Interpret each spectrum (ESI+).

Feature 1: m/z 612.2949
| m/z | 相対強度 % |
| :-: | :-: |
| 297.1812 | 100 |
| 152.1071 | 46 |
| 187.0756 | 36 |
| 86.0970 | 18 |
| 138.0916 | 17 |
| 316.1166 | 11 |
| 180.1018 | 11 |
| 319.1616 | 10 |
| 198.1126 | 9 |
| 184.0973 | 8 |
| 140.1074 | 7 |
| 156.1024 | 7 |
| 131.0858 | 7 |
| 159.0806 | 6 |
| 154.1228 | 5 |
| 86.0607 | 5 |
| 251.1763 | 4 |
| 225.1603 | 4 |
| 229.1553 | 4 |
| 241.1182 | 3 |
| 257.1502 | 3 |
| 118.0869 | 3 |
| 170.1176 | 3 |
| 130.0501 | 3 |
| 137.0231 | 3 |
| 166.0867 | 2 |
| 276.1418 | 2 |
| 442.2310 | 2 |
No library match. No formula scored well. By mass alone: 156.1024 C8H14NO2+, 152.1071 C9H14NO+, 140.1074 C8H14NO+, 138.0916 C8H12NO+, 131.0858 C10H11+, 86.0970 C5H12N+. Possible markers: 86.0970 (leucine or isoleucine immonium). tR 4.9 min.

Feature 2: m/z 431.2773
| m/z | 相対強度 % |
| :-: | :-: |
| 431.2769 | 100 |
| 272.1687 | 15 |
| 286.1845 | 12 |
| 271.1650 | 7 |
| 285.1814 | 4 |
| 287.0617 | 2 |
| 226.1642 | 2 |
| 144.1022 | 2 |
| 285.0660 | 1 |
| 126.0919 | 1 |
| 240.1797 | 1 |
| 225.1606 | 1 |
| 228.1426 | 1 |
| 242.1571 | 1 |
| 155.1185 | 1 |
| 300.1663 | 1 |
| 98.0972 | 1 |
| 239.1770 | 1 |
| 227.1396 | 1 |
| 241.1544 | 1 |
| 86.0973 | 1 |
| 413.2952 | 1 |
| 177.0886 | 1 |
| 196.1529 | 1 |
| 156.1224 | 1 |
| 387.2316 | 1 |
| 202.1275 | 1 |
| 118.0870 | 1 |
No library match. No formula scored well. By mass alone: 155.1185 C8H15N2O+, 144.1022 C7H14NO2+, 126.0919 C7H12NO+, 98.0972 C6H12N+. tR 5.9 min.

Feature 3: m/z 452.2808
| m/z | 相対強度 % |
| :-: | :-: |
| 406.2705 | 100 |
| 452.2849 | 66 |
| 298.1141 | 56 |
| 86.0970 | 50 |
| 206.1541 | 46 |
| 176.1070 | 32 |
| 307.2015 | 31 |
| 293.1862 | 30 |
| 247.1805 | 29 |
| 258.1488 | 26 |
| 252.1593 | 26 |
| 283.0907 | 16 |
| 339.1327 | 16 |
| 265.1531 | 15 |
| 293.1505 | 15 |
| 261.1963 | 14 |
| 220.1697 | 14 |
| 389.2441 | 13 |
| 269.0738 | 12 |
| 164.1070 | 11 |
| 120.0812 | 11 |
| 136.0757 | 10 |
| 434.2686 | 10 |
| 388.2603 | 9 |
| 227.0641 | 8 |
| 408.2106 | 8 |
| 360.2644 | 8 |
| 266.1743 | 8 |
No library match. No formula scored well. By mass alone: 164.1070 C10H14NO+, 136.0757 C8H10NO+, 120.0812 C8H10N+, 86.0970 C5H12N+. Possible markers: 86.0970 (leucine or isoleucine immonium). tR 4.8 min.

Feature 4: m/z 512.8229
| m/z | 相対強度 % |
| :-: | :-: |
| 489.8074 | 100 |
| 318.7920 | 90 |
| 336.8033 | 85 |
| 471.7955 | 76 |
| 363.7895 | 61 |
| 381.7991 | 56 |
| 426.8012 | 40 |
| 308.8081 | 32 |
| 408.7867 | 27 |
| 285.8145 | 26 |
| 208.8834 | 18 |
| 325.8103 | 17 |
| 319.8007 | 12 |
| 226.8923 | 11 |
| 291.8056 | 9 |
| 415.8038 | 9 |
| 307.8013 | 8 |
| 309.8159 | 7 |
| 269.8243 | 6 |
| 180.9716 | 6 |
Likely inorganic or metal-containing ion. Confidence 0.80. tR 8.2 min.

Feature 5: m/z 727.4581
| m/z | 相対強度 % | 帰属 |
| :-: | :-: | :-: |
| 727.4593 | 100 | C37H68NaO12+ precursor |
| 164.0084 | 20 | C6H5NaO4+• |
| 120.9664 | 16 |  |
| 586.4893 | 8 |  |
| 197.0811 | 7 | C10H13O4+ |
| 684.4723 | 5 |  |
| 564.5063 | 4 |  |
| 641.3500 | 3 | C31H54NaO12+ |
| 95.0862 | 3 | C7H11+ |
| 81.0705 | 3 | C6H9+ |
| 109.1017 | 2 | C8H13+ |
| 644.2084 | 2 |  |
| 83.0860 | 2 | C6H11+ |
| 135.1169 | 2 | C10H15+ |
| 123.1168 | 1 | C9H15+ |
| 307.3286 | 1 |  |
| 149.1323 | 1 | C11H17+ |
| 97.1021 | 1 | C7H13+ |
| 307.3008 | 1 | C21H39O+ |
| 121.1014 | 1 | C9H13+ |
| 646.2084 | 1 |  |
| 347.1688 | 1 | C14H28NaO8+ |
| 237.1119 | 1 |  |
| 144.1207 | 1 |  |
| 93.0703 | 1 |  |
| 111.0420 | 1 |  |
| 447.0746 | 1 |  |
| 395.7710 | 1 |  |
Ion formula probably C37H68NaO12+. Another ion of the same compound would help confirm this. Confidence 0.56. tR 6.7 min.

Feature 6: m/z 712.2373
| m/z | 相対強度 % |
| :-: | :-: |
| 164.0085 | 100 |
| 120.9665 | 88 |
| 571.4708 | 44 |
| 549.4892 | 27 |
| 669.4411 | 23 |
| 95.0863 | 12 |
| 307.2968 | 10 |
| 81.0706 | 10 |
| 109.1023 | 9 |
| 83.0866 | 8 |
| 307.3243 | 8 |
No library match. No formula scored well. By mass alone: 95.0863 C7H11+, 81.0706 C6H9+. tR 6.7 min.

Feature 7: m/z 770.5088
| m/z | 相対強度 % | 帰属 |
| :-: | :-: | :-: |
| 629.4905 | 100 |  |
| 95.0861 | 20 | C7H11+ |
| 81.0705 | 16 | C6H9+ |
| 109.1016 | 12 | C8H13+ |
| 83.0862 | 10 | C6H11+ |
| 97.1016 | 10 | C7H13+ |
| 123.1169 | 6 | C9H15+ |
| 313.2725 | 6 |  |
| 85.1017 | 6 | C6H13+ |
| 263.2371 | 5 | C18H31O+ |
| 373.2493 | 5 |  |
| 575.5018 | 4 | C37H67O4+ |
| 121.1014 | 4 | C9H13+ |
| 133.1014 | 4 |  |
| 593.5111 | 4 |  |
| 111.1170 | 4 |  |
| 147.1167 | 3 |  |
| 107.0855 | 3 |  |
| 239.2365 | 3 |  |
| 282.2785 | 3 |  |
| 135.1171 | 3 |  |
| 137.1325 | 3 |  |
| 93.0706 | 3 |  |
| 119.0858 | 3 |  |
| 175.1482 | 3 |  |
| 245.2266 | 3 |  |
| 307.3170 | 2 |  |
| 105.0704 | 2 |  |
Likely the lipid PE 35:1 (C40H78NO8P, [M+K]+). Another ion of the same compound would help confirm this. Confidence 0.75. tR 8.3 min.

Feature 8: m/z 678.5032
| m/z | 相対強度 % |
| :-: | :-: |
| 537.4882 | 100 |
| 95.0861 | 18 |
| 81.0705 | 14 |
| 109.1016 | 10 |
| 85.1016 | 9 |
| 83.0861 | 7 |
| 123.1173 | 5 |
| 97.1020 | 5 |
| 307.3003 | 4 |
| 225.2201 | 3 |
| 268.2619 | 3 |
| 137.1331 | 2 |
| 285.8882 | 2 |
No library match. No formula scored well. By mass alone: 123.1173 C9H15+, 109.1016 C8H13+, 95.0861 C7H11+, 85.1016 C6H13+, 83.0861 C6H11+, 81.0705 C6H9+. tR 8.3 min.

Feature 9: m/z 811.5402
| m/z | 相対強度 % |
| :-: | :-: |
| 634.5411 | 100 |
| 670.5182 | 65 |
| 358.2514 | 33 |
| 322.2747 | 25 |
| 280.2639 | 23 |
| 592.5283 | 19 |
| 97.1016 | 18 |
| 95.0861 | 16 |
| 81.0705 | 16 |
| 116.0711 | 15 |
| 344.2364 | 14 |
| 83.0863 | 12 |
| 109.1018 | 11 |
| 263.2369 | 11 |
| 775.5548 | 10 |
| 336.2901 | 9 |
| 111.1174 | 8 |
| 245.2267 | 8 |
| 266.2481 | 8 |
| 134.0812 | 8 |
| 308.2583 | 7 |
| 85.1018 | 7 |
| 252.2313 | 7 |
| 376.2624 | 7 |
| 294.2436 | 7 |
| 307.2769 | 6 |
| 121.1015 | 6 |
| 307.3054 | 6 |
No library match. No formula scored well. By mass alone: 134.0812 C5H12NO3+, 121.1015 C9H13+, 116.0711 C5H10NO2+, 111.1174 C8H15+, 109.1018 C8H13+, 97.1016 C7H13+, 95.0861 C7H11+, 85.1018 C6H13+, 81.0705 C6H9+. tR 8.3 min.

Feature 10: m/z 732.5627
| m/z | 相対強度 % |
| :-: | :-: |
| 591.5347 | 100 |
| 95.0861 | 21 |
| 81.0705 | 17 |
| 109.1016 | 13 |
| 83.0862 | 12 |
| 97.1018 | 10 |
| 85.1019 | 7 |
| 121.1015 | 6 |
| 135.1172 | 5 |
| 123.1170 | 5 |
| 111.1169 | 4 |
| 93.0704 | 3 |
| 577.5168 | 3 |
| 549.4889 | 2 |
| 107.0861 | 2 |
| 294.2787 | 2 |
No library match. Formula candidates: C40H78NO10+, score 0.87. The first would be C40H77NO10 as [M+H]+. Under C40H78NO10+: peaks explained: 591.5347 C38H71O4+, 135.1172 C10H15+, 123.1170 C9H15+, 121.1015 C9H13+, 109.1016 C8H13+, 97.1018 C7H13+, 95.0861 C7H11+, 85.1019 C6H13+, 83.0862 C6H11+, 81.0705 C6H9+. tR 8.7 min.

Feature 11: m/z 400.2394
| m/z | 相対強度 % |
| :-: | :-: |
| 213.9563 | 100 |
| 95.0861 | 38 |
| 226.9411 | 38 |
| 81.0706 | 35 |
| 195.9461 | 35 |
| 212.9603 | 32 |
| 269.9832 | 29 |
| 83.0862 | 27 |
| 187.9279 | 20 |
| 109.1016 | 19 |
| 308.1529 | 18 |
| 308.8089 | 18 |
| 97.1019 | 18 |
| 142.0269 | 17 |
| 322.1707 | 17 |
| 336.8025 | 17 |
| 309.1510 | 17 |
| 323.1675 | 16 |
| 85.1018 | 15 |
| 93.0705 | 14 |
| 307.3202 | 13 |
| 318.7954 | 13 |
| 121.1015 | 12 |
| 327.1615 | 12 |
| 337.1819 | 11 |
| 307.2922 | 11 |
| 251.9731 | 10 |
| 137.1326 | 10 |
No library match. No formula scored well. By mass alone: 137.1326 C10H17+, 121.1015 C9H13+, 109.1016 C8H13+, 97.1019 C7H13+, 95.0861 C7H11+, 93.0705 C7H9+, 85.1018 C6H13+, 83.0862 C6H11+, 81.0706 C6H9+. tR 7.1 min.

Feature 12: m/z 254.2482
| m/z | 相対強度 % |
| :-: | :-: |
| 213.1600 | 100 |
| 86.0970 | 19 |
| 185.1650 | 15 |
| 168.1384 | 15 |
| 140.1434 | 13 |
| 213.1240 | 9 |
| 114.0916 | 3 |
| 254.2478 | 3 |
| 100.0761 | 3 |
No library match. No formula scored well. By mass alone: 168.1384 C10H18NO+, 140.1434 C9H18N+, 86.0970 C5H12N+. Possible markers: 86.0970 (leucine or isoleucine immonium). tR 6.8 min.

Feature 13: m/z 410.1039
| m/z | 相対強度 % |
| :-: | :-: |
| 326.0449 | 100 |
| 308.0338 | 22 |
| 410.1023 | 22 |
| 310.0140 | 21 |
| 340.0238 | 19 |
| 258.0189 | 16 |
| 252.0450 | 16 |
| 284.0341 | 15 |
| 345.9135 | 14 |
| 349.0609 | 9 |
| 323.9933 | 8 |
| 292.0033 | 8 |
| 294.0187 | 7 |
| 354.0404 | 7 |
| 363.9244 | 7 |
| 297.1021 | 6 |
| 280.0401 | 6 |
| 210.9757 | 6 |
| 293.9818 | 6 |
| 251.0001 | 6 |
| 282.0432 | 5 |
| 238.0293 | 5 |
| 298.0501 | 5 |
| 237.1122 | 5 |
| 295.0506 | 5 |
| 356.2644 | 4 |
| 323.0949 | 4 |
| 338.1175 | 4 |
Reads as iron adduct ion (FeC18H26O7+). Confidence 0.74. tR 6.1 min.

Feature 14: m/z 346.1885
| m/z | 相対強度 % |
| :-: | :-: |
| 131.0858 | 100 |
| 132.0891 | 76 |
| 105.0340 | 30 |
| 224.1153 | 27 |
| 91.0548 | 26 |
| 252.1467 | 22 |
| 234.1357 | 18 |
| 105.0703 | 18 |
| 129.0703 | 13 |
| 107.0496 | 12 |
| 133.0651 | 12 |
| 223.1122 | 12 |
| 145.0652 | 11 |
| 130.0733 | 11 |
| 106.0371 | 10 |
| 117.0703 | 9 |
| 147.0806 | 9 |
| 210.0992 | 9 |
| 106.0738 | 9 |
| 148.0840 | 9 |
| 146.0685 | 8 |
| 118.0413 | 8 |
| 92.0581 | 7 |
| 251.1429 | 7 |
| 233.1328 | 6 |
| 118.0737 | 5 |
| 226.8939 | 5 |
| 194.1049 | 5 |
Ion formula probably C24H25O2+. What was isolated is the M+1 isotope of that ion. Confidence 0.61. tR 6.7 min.

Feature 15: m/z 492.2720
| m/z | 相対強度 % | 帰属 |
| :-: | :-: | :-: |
| 299.1967 | 100 | C15H27N2O4+ |
| 253.1912 | 20 | C14H25N2O2+ |
| 289.1547 | 12 | C16H21N2O3+ |
| 140.1071 | 11 | C8H14NO+ |
| 158.1178 | 9 | C8H16NO2+ |
| 169.1338 | 9 | C9H17N2O+ |
| 86.0971 | 9 | C5H12N+ |
| 243.1495 | 9 | C15H19N2O+ |
| 492.2706 | 8 | C25H38N3O7+ precursor |
| 333.1819 | 8 | C18H25N2O4+ |
| 255.1704 | 6 | C13H23N2O3+ |
| 215.1392 | 5 | C10H19N2O3+ |
| 112.1124 | 5 | C7H14N+ |
| 172.0972 | 5 | C8H14NO3+ |
| 120.0810 | 4 | C8H10N+ |
| 124.1124 | 4 | C8H14N+ |
| 124.0758 | 4 |  |
| 448.2452 | 4 |  |
| 209.1655 | 4 |  |
| 225.1959 | 4 |  |
| 132.1022 | 4 |  |
| 132.0810 | 4 |  |
| 327.1908 | 3 |  |
| 141.1387 | 3 |  |
| 271.1444 | 3 |  |
| 281.1859 | 2 |  |
| 275.1397 | 2 |  |
| 317.1490 | 2 |  |
C25H38N3O7+; most likely C25H37N3O7 as [M+H]+. No structure assigned. Confidence 0.81. tR 5.5 min.

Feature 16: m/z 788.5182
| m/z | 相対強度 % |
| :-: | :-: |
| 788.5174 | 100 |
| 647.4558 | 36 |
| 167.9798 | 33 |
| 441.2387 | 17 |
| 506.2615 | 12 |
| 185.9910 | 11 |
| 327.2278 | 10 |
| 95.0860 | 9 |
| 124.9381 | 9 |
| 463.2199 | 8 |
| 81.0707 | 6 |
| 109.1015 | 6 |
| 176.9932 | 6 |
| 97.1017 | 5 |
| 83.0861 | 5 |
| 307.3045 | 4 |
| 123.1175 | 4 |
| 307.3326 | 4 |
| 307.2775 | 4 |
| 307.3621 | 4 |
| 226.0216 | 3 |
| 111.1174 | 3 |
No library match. No formula scored well. By mass alone: 123.1175 C9H15+, 111.1174 C8H15+, 109.1015 C8H13+, 97.1017 C7H13+, 95.0860 C7H11+, 83.0861 C6H11+. tR 8.7 min.

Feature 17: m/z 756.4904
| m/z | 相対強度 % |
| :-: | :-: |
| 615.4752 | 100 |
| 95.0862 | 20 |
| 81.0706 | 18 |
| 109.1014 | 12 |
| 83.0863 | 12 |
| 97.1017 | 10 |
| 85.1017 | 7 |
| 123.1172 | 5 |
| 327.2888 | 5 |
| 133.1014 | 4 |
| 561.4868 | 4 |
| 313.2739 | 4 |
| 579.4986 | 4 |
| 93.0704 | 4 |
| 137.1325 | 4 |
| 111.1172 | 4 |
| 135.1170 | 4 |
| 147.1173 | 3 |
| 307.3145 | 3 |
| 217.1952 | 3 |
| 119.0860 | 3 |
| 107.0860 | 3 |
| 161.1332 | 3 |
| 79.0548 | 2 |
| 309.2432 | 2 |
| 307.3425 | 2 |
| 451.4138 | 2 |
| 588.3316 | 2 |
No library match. No formula scored well. By mass alone: 123.1172 C9H15+, 109.1014 C8H13+, 97.1017 C7H13+, 95.0862 C7H11+, 85.1017 C6H13+, 83.0863 C6H11+, 81.0706 C6H9+. tR 7.9 min.

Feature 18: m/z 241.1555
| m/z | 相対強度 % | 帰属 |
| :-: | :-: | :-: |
| 241.1547 | 100 | C12H21N2O3+ precursor |
| 100.0762 | 64 | C5H10NO+ |
| 181.1338 | 37 | C10H17N2O+ |
| 209.1285 | 16 | C11H17N2O2+ |
| 200.1483 | 15 |  |
| 195.1496 | 15 | C11H19N2O+ |
| 195.1129 | 14 | C10H15N2O2+ |
| 98.0606 | 13 | C5H8NO+ |
| 128.0710 | 12 | C6H10NO2+ |
| 213.1597 | 10 | C11H21N2O2+ |
| 209.0923 | 9 |  |
| 117.9544 | 9 |  |
| 223.1086 | 9 |  |
| 76.9285 | 8 |  |
| 181.0978 | 7 | C9H13N2O2+ |
| 135.9655 | 6 |  |
| 153.9756 | 6 |  |
| 125.0711 | 5 | C6H9N2O+ |
| 86.0971 | 5 | C5H12N+ |
| 91.0547 | 5 | C7H7+ |
| 82.0657 | 4 | C5H8N+ |
| 176.9722 | 4 |  |
| 123.0554 | 4 | C6H7N2O+ |
| 172.1531 | 4 |  |
| 153.1390 | 4 | C9H17N2+ |
| 156.9659 | 4 |  |
| 114.0917 | 3 | C6H12NO+ |
| 126.9558 | 3 |  |
C12H21N2O3+; most likely C12H20N2O3 as [M+H]+. No structure assigned. Class: Carboxylic acids and derivatives. Confidence 0.83. tR 8.9 min.
Chance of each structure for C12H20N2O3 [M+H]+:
- Gallaecimonamide B, COC12CCCN1C(=O)C(CC(C)C)NC2=O, p=0.21
- Methylcordysinin A, COC1CCC2C(=O)NC(CC(C)C)C(=O)N12, p=0.13
- other, p=0.66

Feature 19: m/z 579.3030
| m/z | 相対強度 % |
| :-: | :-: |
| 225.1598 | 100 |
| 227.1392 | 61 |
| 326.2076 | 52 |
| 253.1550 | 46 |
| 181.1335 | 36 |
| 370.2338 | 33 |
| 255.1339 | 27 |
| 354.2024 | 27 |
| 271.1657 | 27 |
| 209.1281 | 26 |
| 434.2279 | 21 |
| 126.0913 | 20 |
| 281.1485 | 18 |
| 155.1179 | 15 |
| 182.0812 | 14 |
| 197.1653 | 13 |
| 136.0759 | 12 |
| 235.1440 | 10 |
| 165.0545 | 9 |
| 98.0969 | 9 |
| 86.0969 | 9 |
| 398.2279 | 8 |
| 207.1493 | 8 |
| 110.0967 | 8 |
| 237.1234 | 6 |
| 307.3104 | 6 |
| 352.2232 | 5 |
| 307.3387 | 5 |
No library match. Formula candidates: C28H43N4O9+, score 0.15. By mass alone: 155.1179 C8H15N2O+, 136.0759 C8H10NO+, 126.0913 C7H12NO+, 110.0967 C7H12N+, 98.0969 C6H12N+, 86.0969 C5H12N+. tR 5.5 min.

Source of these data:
Sample origin: Alteromonas
MS platform: Q Exactive
Preparation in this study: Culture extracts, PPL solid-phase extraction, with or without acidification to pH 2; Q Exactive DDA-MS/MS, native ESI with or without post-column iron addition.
This injection: method: native ESI with post-column iron addition; extract: PPL SPE, not acidified; medium: iron-free medium; genotype: wild type
Data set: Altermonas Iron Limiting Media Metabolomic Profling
